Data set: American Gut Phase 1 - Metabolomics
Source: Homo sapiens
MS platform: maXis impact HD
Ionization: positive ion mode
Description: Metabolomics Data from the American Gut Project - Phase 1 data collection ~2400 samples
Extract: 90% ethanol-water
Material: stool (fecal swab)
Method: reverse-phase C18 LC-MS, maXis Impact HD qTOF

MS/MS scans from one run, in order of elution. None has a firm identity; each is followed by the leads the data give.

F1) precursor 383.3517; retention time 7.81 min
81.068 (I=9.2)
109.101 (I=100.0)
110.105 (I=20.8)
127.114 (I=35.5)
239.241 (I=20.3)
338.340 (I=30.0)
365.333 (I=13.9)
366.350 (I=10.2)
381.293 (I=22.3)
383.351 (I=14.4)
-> Ion formula C24H47O3+; adduct and structure open. A better scan would help confirm this. Some main peaks are unassigned, so the spectrum may be mixed.

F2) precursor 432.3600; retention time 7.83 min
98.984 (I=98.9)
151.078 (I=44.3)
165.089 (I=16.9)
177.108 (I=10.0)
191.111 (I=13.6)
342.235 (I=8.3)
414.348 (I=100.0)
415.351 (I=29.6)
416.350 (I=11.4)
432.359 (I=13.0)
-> Best ion formula, uncertain: C26H46N3O2+. A better scan would help confirm this. Some main peaks are unassigned, so the spectrum may be mixed.

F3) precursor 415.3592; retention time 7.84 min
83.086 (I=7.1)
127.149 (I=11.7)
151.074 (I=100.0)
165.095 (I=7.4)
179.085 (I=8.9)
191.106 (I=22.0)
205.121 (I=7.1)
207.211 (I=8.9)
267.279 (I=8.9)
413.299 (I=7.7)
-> Ion formula C28H47O2+; adduct and structure open. A better scan would help confirm this. Some main peaks are unassigned, so the spectrum may be mixed.

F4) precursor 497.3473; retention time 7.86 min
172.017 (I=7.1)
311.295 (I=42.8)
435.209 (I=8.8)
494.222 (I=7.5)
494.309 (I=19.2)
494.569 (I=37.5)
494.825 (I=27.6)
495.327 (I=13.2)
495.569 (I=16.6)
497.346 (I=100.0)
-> Best ion formula, uncertain: C28H49O7+. A better scan would help confirm this.

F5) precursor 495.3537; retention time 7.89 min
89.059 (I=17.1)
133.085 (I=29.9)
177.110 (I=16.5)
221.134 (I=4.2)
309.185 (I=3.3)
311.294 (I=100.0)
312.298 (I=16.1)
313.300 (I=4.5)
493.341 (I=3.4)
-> Best ion formula, uncertain: C24H52N2O6P+. A better scan would help confirm this. Estimated probability 0.75.
Peaks: 311.294 C20H39O2+

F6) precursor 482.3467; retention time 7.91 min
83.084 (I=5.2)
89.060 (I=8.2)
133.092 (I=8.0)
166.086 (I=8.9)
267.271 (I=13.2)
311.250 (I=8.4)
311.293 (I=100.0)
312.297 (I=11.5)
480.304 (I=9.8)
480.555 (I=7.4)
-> By mass alone: 89.060 C4H9O2+. Formula candidates: C27H48NO6+, score 0.16.

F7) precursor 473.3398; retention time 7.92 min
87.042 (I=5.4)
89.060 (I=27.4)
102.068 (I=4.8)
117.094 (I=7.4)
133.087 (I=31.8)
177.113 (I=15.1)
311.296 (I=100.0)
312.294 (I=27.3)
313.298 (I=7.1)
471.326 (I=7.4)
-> Tentatively Phylloquinone, CC(=CCC1=C(C)C(=O)c2ccccc2C1=O)CCCC(C)CCCC(C)CCCC(C)C or a related isomer (C31H46O2, [M+Na]+). A better scan would help confirm this. Estimated probability 0.53.
Peaks: 311.296 C20H39O2+
Structure candidates for C31H46O2 [M+Na]+, most likely first: Phylloquinone, CC(=CCC1=C(C)C(=O)c2ccccc2C1=O)CCCC(C)CCCC(C)CCCC(C)C, p=0.53; none of these, p=0.47

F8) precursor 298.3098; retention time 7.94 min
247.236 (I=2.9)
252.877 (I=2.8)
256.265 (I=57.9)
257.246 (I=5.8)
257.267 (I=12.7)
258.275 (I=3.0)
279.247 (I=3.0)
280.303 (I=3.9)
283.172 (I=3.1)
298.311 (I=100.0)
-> Ion formula C19H40NO+; adduct and structure open. A better scan would help confirm this.

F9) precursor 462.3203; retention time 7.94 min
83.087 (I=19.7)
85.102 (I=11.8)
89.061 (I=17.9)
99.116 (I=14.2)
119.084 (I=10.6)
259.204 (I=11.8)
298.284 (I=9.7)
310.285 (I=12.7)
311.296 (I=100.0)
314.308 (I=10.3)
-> Best ion formula, uncertain: C27H44NO5+.

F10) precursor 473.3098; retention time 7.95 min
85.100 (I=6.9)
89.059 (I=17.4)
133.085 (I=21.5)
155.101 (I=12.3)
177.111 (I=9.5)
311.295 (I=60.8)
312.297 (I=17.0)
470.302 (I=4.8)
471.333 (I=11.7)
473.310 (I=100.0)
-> Best ion formula, uncertain: C25H45O8+. A better scan would help confirm this. Estimated probability 0.70.
Peaks: 89.059 C4H9O2+; 177.111 C8H17O4+; 311.295 C20H39O2+; 473.310 C25H45O8+ (precursor)

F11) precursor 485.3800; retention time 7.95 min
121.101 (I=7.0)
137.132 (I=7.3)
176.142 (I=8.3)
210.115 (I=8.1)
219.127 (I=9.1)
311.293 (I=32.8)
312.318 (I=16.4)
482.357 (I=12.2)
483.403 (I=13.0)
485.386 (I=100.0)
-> By mass alone: 137.132 C10H17+, 121.101 C9H13+.

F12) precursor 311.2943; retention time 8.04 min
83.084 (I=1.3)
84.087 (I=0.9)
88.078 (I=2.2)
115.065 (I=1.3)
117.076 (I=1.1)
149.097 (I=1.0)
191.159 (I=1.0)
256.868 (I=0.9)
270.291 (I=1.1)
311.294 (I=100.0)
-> Best ion formula, uncertain: C20H39O2+.

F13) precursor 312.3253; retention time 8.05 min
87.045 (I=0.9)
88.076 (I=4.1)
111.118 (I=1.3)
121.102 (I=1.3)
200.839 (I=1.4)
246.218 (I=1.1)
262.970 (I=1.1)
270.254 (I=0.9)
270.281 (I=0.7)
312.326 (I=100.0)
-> Best ion formula, uncertain: C20H42NO+.

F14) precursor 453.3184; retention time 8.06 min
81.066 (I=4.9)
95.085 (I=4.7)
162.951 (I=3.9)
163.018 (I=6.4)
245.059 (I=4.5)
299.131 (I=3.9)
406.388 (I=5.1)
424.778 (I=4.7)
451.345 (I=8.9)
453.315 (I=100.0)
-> Best ion formula, uncertain: C24H46NaO6+.

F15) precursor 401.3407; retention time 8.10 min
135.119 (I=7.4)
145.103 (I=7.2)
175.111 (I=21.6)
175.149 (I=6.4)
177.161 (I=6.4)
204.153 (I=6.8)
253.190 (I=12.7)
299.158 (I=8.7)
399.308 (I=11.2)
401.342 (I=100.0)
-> Not annotated.

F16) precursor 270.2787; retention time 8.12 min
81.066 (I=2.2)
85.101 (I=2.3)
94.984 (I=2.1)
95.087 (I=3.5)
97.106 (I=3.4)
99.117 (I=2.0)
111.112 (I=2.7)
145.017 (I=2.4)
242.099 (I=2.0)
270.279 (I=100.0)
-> Ion formula C17H36NO+; adduct and structure open. A better scan would help confirm this.

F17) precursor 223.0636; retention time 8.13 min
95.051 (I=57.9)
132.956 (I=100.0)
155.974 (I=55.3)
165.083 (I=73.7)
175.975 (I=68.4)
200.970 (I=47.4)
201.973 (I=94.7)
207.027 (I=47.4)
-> Likely siloxane background ion. A better scan would help confirm this. Estimated probability 0.93.

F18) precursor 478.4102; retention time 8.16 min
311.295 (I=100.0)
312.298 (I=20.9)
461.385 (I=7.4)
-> Ion formula C26H56NO6+; adduct and structure open. Some main peaks are unassigned, so the spectrum may be mixed.

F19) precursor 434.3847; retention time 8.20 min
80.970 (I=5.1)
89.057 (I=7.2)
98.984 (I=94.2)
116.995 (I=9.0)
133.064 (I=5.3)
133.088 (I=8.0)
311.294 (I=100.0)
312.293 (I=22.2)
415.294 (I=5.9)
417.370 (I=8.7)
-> Ion C24H52NO5+, likely [M+NH4]+ of C24H48O5; structure open. Some main peaks are unassigned, so the spectrum may be mixed.

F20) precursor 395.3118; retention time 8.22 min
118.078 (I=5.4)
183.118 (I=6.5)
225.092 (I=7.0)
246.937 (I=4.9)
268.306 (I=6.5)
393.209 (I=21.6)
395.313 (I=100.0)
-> Best ion formula, uncertain: C22H44NaO4+. This ion alone may not settle the call.

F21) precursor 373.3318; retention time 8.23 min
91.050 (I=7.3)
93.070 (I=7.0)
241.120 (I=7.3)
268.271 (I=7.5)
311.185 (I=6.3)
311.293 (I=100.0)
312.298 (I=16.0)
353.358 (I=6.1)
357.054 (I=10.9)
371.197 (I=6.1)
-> [M+H]+ of C22H44O4; probably 2-(2-hydroxyethoxy)ethyl octadecanoate, CCCCCCCCCCCCCCCCCC(=O)OCCOCCO or a near isomer. A better scan would help confirm this. Estimated probability 0.72.
Peaks: 93.070 C7H9+; 311.293 C20H39O2+ loss of C2H6O2
Structure candidates for C22H44O4 [M+H]+, most likely first: 2-(2-hydroxyethoxy)ethyl octadecanoate, CCCCCCCCCCCCCCCCCC(=O)OCCOCCO, p=0.72; 2-(2-hydroxyethoxy)ethyl 16-methylheptadecanoate, CC(C)CCCCCCCCCCCCCCC(=O)OCCOCCO, p=0.03; none of these, p=0.25

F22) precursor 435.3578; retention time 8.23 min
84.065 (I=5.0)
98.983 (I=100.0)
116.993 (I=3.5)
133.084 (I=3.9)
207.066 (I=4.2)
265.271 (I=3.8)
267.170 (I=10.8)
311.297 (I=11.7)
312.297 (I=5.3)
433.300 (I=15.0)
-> Tentatively Tris(2-ethylhexyl)phosphate, CCCCC(CC)COP(=O)(OCC(CC)CCCC)OCC(CC)CCCC (C24H51O4P, [M+H]+). A better scan would help confirm this. Estimated probability 0.53.
Peaks: 98.983 H4O4P+
Structure candidates for C24H51O4P [M+H]+, most likely first: Tris(2-ethylhexyl)phosphate, CCCCC(CC)COP(=O)(OCC(CC)CCCC)OCC(CC)CCCC, p=0.53; didodecyl hydrogen phosphate, CCCCCCCCCCCCOP(=O)(O)OCCCCCCCCCCCC, p=0.03; trioctyl phosphate, CCCCCCCCOP(=O)(OCCCCCCCC)OCCCCCCCC, p=0.03; none of these, p=0.41

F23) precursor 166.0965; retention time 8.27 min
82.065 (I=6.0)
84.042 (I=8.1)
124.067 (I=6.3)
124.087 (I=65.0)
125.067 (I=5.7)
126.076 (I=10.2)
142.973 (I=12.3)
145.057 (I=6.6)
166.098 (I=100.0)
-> Best ion formula, uncertain: C8H12N3O+. A better scan would help confirm this. Estimated probability 0.56.
Peaks: 82.065 C5H8N+ loss of C3H4N2O; 124.087 C6H10N3+ loss of C2H2O; 166.098 C8H12N3O+ (precursor)
Structure candidates for C8H11N3O [M+H]+, most likely first: CC(=O)Nc1cnc(C)nc1C (in silico), p=0.04; N-(2,5-dimethylpyrimidin-4-yl)acetamide, CC(=O)Nc1nc(C)ncc1C (in silico), p=0.04; N-(4,6-dimethylpyrimidin-2-yl)acetamide, CC(=O)Nc1nc(C)cc(C)n1, p=0.03; 1-(4,6-dimethyl-1,3,5-triazin-2-yl)propan-2-one, CC(=O)Cc1nc(C)nc(C)n1, p=0.03; none of these, p=0.86

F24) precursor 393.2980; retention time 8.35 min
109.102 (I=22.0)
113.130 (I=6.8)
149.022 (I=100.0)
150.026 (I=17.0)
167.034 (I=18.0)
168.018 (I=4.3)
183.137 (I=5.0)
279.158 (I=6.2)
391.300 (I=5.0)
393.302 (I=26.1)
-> Best ion formula, uncertain: C24H41O4+. A better scan would help confirm this. Estimated probability 0.69.
Peaks: 149.022 C8H5O3+; 167.034 C8H7O4+; 183.137 C11H19O2+; 279.158 C16H23O4+
Structure candidates for C24H40O4 [M+H]+, most likely first: Muqubilin, CC(=CCCC1(C)CCC(C(C)C(=O)O)OO1)CCC1=C(C)CCCC1(C)C, p=0.23; C=C1CCCC2C1(C)CCC(C)C2(C)CCC1(C)CCC(C(C)C(=O)O)OO1, p=0.10; diacarperoxide D, CC1=C(CCC2(C)CCC(C(C)C(=O)O)OO2)C2(C)CCCC(C)(C)C2CC1, p=0.03; none of these, p=0.64

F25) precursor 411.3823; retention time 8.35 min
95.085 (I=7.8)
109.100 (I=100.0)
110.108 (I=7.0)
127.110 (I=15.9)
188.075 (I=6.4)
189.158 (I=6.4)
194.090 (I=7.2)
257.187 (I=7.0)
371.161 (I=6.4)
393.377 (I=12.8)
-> Ion formula C26H51O3+; adduct and structure open. A better scan would help confirm this. Estimated probability 0.94.
Peaks: 95.085 C7H11+; 109.100 C8H13+

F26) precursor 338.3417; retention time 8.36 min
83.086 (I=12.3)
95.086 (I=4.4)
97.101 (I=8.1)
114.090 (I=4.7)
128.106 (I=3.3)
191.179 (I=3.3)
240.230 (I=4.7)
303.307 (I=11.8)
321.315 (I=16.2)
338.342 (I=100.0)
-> Probably FA 22:1 amide, C22H43NO, as [M+H]+. Estimated probability 0.90.
Peaks: 83.086 C6H11+; 95.086 C7H11+; 97.101 C7H13+; 114.090 C6H12NO+; 128.106 C7H14NO+; 240.230 C15H30NO+ loss of C7H14; 321.315 C22H41O+ loss of NH3; 338.342 C22H44NO+ (precursor)

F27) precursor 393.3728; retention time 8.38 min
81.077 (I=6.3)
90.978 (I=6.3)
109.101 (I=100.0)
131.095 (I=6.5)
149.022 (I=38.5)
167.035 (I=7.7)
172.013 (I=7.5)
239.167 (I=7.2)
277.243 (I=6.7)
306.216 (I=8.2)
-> Best ion formula, uncertain: C26H49O2+. A better scan would help confirm this. Estimated probability 0.89.
Peaks: 109.101 C8H13+

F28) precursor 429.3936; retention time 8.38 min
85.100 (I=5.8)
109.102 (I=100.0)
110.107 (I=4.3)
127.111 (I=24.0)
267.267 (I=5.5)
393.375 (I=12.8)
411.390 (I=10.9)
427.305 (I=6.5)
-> Ion formula C26H53O4+; adduct and structure open. A better scan would help confirm this. Estimated probability 0.91.
Peaks: 109.102 C8H13+; 127.111 C8H15O+; 267.267 C18H35O+

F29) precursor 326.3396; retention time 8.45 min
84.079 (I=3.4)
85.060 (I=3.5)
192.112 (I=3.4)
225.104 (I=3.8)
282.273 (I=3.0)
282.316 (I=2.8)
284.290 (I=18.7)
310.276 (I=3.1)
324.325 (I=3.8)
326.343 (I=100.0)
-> Ion formula C21H44NO+; adduct and structure open. A better scan would help confirm this.

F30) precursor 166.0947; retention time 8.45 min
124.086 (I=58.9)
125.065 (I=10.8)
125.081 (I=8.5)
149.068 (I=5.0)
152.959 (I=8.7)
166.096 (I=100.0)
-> By mass alone: 125.081 C5H9N4+, 124.086 C6H10N3+. Formula candidates: C6H13N3NaO+, score 0.12.
